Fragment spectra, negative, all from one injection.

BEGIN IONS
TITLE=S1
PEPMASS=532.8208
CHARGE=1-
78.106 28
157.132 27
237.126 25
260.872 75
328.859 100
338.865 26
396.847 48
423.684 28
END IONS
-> Reads as inorganic or metal-containing ion. This scan alone may not settle the call. Confidence 0.78. Eluted at 0.1 min. Collision energy 35.

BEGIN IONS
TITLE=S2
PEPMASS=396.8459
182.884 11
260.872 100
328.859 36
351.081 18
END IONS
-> Reads as inorganic or metal-containing ion. Confidence 0.80. Eluted at 0.1 min. Collision energy 35.

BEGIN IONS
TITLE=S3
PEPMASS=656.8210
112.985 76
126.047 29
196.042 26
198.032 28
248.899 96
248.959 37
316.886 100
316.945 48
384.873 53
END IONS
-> Reads as inorganic or metal-containing ion. Confidence 0.80. The spectrum may be mixed. Eluted at 0.1 min. Collision energy 35.

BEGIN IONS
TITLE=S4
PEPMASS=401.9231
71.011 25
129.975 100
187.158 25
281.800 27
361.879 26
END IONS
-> Reads as inorganic or metal-containing ion. Confidence 0.65. Eluted at 0.1 min. Collision energy 35.

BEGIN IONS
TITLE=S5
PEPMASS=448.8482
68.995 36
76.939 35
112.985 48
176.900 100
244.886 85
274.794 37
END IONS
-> Reads as inorganic or metal-containing ion. Confidence 0.80. The spectrum may be mixed. Eluted at 0.1 min. Collision energy 35.

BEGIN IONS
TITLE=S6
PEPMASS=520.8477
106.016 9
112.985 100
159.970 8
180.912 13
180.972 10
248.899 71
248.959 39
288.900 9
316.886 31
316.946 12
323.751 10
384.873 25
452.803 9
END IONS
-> Reads as inorganic or metal-containing ion. Confidence 0.80. The spectrum may be mixed. Eluted at 0.1 min. Collision energy 35.

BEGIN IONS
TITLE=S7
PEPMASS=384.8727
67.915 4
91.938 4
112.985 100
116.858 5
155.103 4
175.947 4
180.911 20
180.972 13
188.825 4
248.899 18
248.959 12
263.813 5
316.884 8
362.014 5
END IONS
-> Reads as inorganic or metal-containing ion. Confidence 0.80. The spectrum may be mixed. Eluted at 0.1 min. Collision energy 35.

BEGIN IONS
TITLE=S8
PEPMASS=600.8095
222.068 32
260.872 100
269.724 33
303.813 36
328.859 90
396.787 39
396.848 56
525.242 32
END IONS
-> Reads as inorganic or metal-containing ion. Confidence 0.80. Eluted at 0.1 min. Collision energy 35.

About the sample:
Source: Homo sapiens
Acquired on: Obitrap ID-X Tribrid
Method: HILIC, negative ESI, metabolomics
Clinical group: deceased body donor
Material: tibial bone
Decomposition stage: Fresh
Time: 2-10 days (fresh, pre-placement)
Data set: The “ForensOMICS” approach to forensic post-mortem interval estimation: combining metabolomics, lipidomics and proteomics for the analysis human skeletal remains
